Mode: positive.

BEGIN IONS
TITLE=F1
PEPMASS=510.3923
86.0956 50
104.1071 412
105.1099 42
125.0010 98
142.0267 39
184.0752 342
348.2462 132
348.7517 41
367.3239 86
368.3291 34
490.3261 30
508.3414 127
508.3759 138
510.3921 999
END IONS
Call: Tentatively the lipid LPC O-18:0 (C26H56NO6P, [M+H]+). Estimated probability 0.59. Elutes at 523 s.
Assigned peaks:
510.3921: C26H57NO6P+ precursor
367.3239: C23H43O3+
142.0267: C2H9NO4P+
125.0010: C2H6O4P+
104.1071: C5H14NO+
86.0956: C5H12N+

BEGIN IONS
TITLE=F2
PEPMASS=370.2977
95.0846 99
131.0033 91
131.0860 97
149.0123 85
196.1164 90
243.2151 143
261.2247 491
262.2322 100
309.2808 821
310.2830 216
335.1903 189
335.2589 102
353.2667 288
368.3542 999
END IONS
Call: The ion is C21H40NO4+. Estimated probability 1.00. Elutes at 518 s.
Assigned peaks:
353.2667: C21H37O4+ (loss of NH3)
335.2589: C21H35O3+ (loss of H2O + NH3)
309.2808: C20H37O2+ (loss of CH3NO2)
261.2247: C18H29O+
131.0860: C10H11+
95.0846: C7H11+

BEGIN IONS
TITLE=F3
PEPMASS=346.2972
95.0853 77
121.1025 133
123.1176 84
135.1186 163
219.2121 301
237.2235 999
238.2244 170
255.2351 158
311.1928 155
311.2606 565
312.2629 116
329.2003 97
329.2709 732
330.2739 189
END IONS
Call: Likely the lipid MG 16:1 (C19H36O4, [M+NH4]+). Estimated probability 0.78. Elutes at 527 s.
Assigned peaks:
329.2709: C19H37O4+ (loss of NH3)
311.2606: C19H35O3+ (loss of H2O + NH3)
255.2351: C16H31O2+ (loss of C3H9NO2)
237.2235: C16H29O+
219.2121: C16H27+
135.1186: C10H15+
123.1176: C9H15+
121.1025: C9H13+
95.0853: C7H11+

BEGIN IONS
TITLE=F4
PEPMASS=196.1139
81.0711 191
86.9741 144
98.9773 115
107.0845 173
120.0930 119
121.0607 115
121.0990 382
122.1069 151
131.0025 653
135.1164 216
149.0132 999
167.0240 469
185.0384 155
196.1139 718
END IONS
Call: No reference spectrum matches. No formula scored well. Elutes at 512 s.

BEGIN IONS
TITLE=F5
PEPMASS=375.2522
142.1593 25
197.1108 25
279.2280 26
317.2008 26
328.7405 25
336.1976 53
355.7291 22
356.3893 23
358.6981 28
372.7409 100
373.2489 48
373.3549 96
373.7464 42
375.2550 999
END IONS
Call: Best ion formula, uncertain: C21H36NaO4+. A better scan would help confirm this. Elutes at 506 s.

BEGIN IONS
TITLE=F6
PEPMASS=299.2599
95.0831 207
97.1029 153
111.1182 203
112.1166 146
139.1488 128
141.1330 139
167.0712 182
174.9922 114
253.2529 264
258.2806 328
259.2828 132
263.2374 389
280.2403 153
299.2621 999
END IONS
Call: Best ion formula, uncertain: C18H35O3+. Elutes at 524 s.

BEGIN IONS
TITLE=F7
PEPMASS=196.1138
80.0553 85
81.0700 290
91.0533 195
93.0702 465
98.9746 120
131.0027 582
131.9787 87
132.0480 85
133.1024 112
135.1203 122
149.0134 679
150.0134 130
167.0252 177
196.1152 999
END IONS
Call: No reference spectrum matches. No formula scored well. Elutes at 515 s.

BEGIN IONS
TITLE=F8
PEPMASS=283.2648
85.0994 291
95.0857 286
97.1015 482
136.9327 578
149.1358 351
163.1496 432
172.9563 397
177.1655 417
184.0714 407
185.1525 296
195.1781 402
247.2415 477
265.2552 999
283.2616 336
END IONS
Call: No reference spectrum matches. No formula scored well. Precursor loses H2O to 265.2552. Fragments with one fitting formula: 97.1015 C7H13+. Elutes at 507 s.

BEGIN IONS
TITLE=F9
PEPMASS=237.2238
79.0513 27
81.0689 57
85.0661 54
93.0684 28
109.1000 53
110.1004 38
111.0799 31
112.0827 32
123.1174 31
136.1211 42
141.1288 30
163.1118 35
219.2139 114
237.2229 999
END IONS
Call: Best ion formula, uncertain: C16H29O+. Estimated probability 0.86. Elutes at 526 s.
Assigned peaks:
237.2229: C16H29O+ precursor
219.2139: C16H27+ (loss of H2O)
141.1288: C9H17O+ (loss of C7H12)
123.1174: C9H15+
111.0799: C7H11O+
109.1000: C8H13+
85.0661: C5H9O+
81.0689: C6H9+

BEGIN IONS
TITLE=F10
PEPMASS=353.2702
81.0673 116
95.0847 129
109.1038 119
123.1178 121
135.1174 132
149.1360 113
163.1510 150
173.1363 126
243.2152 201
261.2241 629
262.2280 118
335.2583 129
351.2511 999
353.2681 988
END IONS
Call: Likely formula C21H36O4 ([M+H]+, ion C21H37O4+). Elutes at 524 s.

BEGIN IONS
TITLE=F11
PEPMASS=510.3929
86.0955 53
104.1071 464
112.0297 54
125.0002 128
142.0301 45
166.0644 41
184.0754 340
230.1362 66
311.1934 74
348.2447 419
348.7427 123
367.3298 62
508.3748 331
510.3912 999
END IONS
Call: Tentatively the lipid LPC O-18:0 (C26H56NO6P, [M+H]+). Estimated probability 0.61. Elutes at 525 s.
Assigned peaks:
510.3912: C26H57NO6P+ precursor
125.0002: C2H6O4P+
104.1071: C5H14NO+
86.0955: C5H12N+

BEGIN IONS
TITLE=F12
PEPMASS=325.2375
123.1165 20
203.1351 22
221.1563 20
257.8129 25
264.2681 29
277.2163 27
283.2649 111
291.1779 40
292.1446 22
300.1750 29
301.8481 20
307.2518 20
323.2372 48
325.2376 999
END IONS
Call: Best ion formula, uncertain: C17H34NaO4+. Another ion of the same compound would help confirm this. Elutes at 511 s.

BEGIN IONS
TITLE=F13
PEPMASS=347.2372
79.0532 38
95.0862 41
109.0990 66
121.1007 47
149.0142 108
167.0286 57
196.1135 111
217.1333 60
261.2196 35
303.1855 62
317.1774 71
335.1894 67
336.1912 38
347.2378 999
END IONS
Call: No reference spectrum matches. No formula scored well. Elutes at 515 s.

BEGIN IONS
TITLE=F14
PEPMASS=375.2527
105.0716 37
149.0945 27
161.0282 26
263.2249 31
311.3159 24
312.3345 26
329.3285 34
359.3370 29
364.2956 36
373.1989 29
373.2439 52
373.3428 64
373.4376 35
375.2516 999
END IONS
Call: Best ion formula, uncertain: C21H36NaO4+. A better scan would help confirm this. Elutes at 509 s.

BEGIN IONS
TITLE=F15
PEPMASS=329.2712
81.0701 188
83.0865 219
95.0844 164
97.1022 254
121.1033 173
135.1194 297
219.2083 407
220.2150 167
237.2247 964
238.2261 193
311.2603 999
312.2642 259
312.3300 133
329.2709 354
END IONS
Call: Likely the lipid MG 16:1 (C19H36O4, [M+H]+). Estimated probability 0.75. Elutes at 519 s.
Assigned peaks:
329.2709: C19H37O4+ precursor
311.2603: C19H35O3+ (loss of H2O)
237.2247: C16H29O+ (loss of C3H8O3)
135.1194: C10H15+
121.1033: C9H13+
97.1022: C7H13+
95.0844: C7H11+
83.0865: C6H11+
81.0701: C6H9+

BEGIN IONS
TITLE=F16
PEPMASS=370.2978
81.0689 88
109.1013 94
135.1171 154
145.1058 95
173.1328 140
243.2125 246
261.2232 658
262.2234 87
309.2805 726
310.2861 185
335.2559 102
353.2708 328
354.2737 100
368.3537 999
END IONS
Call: The ion is C21H40NO4+. Estimated probability 1.00. Elutes at 522 s.
Assigned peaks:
353.2708: C21H37O4+ (loss of NH3)
309.2805: C20H37O2+ (loss of CH3NO2)
261.2232: C18H29O+
243.2125: C18H27+
173.1328: C13H17+
135.1171: C10H15+
109.1013: C8H13+
81.0689: C6H9+

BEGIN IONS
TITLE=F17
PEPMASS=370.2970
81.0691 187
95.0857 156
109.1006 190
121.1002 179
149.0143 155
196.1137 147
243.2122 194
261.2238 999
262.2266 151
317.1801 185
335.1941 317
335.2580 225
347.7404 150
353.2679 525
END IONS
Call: Likely the lipid MG 18:3 (C21H36O4, [M+NH4]+). Estimated probability 0.83. Elutes at 514 s.
Assigned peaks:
353.2679: C21H37O4+ (loss of NH3)
335.2580: C21H35O3+ (loss of H2O + NH3)
261.2238: C18H29O+
243.2122: C18H27+
121.1002: C9H13+
109.1006: C8H13+
95.0857: C7H11+
81.0691: C6H9+

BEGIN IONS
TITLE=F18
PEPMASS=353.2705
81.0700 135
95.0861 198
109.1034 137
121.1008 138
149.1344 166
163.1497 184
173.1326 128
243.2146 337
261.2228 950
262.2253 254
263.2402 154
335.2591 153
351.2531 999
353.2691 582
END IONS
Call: The ion is C21H37O4+. Estimated probability 1.00. Elutes at 523 s.
Assigned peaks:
353.2691: C21H37O4+ precursor
335.2591: C21H35O3+ (loss of H2O)
263.2402: C18H31O+ (loss of C3H6O3)
261.2228: C18H29O+ (loss of C3H8O3)
243.2146: C18H27+
173.1326: C13H17+
163.1497: C12H19+
149.1344: C11H17+
121.1008: C9H13+
109.1034: C8H13+
95.0861: C7H11+
81.0700: C6H9+

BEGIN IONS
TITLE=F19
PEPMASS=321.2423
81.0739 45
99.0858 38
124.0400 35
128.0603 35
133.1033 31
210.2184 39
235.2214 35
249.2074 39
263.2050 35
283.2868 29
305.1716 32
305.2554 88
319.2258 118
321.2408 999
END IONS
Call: The ion is C20H33O3+. A better scan would help confirm this. Elutes at 526 s.

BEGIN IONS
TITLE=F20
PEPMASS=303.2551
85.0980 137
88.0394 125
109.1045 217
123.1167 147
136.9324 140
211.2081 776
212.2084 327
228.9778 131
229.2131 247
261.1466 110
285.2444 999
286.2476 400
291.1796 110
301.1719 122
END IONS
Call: Tentatively the lipid MG 14:0 (C17H34O4, [M+H]+). Elutes at 512 s.

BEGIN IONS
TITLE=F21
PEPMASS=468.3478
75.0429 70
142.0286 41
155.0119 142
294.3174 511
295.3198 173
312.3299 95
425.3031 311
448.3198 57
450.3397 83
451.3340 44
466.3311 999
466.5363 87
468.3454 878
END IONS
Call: The ion is C23H51NO6P+. Elutes at 517 s.

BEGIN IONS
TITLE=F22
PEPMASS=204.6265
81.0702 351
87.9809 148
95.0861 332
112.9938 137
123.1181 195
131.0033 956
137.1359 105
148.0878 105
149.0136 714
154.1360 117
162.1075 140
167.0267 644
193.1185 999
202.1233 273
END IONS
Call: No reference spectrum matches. No formula scored well. Elutes at 525 s.

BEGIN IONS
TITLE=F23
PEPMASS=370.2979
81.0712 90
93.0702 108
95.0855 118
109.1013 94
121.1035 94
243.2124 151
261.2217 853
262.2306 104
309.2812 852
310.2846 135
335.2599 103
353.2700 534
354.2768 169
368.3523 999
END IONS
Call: The ion is C21H40NO4+. Estimated probability 1.00. Elutes at 521 s.
Assigned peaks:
353.2700: C21H37O4+ (loss of NH3)
335.2599: C21H35O3+ (loss of H2O + NH3)
309.2812: C20H37O2+ (loss of CH3NO2)
261.2217: C18H29O+
243.2124: C18H27+
121.1035: C9H13+
109.1013: C8H13+
95.0855: C7H11+
93.0702: C7H9+
81.0712: C6H9+

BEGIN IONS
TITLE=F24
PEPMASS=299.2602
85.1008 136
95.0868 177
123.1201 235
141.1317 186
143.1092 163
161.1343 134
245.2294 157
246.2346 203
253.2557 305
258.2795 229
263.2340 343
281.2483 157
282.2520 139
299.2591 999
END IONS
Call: Best ion formula, uncertain: C18H35O3+. Elutes at 525 s.

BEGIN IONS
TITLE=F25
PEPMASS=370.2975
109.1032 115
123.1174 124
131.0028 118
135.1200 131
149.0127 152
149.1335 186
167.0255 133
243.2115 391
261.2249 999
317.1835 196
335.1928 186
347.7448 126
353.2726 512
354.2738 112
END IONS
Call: Best ion formula, uncertain: C21H40NO4+. A better scan would help confirm this. Estimated probability 0.81. Elutes at 512 s.
Assigned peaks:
353.2726: C21H37O4+ (loss of NH3)
261.2249: C18H29O+
243.2115: C18H27+
149.1335: C11H17+
123.1174: C9H15+
109.1032: C8H13+

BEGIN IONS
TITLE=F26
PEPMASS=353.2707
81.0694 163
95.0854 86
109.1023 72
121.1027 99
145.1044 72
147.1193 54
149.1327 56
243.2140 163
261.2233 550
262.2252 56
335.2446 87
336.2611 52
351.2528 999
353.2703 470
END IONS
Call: The ion is C21H37O4+. Elutes at 521 s.

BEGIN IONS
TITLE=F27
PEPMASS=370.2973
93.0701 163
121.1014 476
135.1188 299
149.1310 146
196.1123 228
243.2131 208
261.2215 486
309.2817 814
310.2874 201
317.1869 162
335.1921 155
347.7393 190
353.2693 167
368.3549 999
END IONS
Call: The ion is C21H40NO4+. Estimated probability 1.00. Elutes at 517 s.
Assigned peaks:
353.2693: C21H37O4+ (loss of NH3)
309.2817: C20H37O2+ (loss of CH3NO2)
261.2215: C18H29O+
243.2131: C18H27+
135.1188: C10H15+
121.1014: C9H13+
93.0701: C7H9+

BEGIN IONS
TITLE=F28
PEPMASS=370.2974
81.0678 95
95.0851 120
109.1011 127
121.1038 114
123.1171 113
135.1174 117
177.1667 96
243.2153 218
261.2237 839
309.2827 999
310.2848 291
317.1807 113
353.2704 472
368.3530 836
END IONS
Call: Likely the lipid MG 18:3 (C21H36O4, [M+NH4]+). Estimated probability 0.77. Elutes at 520 s.
Assigned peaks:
353.2704: C21H37O4+ (loss of NH3)
309.2827: C20H37O2+ (loss of CH3NO2)
261.2237: C18H29O+
177.1667: C13H21+
135.1174: C10H15+
123.1171: C9H15+
109.1011: C8H13+
95.0851: C7H11+

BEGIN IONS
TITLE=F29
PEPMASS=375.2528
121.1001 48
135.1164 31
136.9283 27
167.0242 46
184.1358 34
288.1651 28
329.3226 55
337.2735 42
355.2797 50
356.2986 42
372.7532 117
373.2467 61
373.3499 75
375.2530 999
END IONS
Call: Best ion formula, uncertain: C21H36NaO4+. A better scan would help confirm this. Elutes at 507 s.

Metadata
Organism or sample type: Mus musculus
Instrument: maXis
Preparation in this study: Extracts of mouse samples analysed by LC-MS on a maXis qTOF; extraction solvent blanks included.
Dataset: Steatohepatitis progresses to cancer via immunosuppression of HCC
Tags: HCC, NAFLD, NASH
